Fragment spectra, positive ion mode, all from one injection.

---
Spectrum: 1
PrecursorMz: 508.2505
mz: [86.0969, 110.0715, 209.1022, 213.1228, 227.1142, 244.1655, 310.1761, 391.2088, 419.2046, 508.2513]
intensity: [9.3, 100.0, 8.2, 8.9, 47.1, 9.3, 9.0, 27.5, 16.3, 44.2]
Likely formula C22H33N7O7 ([M+H]+, ion C22H34N7O7+). Likely class: Polypeptides. Eluted at 2.5 min.
Candidates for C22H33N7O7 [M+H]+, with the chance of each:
0.21 CCC(C)C(NC(=O)CNC(=O)C1CCC(=O)N1)C(=O)NC(Cc1cnc[nH]1)C(=O)NC(C)C(=O)O (in silico)
0.79 none of these
Fragment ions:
86.0969 C5H12N+
110.0715 C5H8N3+
209.1022 C8H17O6+
227.1142 C9H15N4O3+
244.1655 C11H22N3O3+
310.1761 C15H24N3O4+
391.2088 C18H27N6O4+
419.2046 C19H27N6O5+
508.2513 C22H34N7O7+ (precursor)

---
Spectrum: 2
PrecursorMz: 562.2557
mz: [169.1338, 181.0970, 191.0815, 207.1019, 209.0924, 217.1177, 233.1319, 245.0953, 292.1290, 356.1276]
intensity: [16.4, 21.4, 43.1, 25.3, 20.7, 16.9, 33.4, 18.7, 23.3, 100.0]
Likely formula C23H39N5O9S ([M+H]+, ion C23H40N5O9S+). This scan alone may not settle the call. Eluted at 2.4 min.
Fragment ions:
169.1338 C9H17N2O+
181.0970 C9H13N2O2+
191.0815 C10H11N2O2+
207.1019 C12H15O3+
209.0924 C10H13N2O3+
233.1319 C10H21N2O2S+
292.1290 C14H18N3O4+
356.1276 C15H22N3O5S+

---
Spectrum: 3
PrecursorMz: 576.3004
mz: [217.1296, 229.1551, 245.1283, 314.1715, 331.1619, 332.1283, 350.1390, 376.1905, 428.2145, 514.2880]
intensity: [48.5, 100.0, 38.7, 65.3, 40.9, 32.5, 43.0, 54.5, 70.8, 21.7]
Best ion formula, uncertain: C23H42N7O10+. The call may need more than this one scan. Eluted at 2.4 min.
Fragment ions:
217.1296 C8H17N4O3+
229.1551 C11H21N2O3+
245.1283 C14H17N2O2+
314.1715 C14H24N3O5+
331.1619 C13H23N4O6+
428.2145 C18H30N5O7+

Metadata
Instrument: impact HD
Run type: medium control
Medium: LB
Extract: methanol-water (4:1)
Dataset: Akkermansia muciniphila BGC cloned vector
Keywords: Gut microbiome, Akkermansia muciniphila
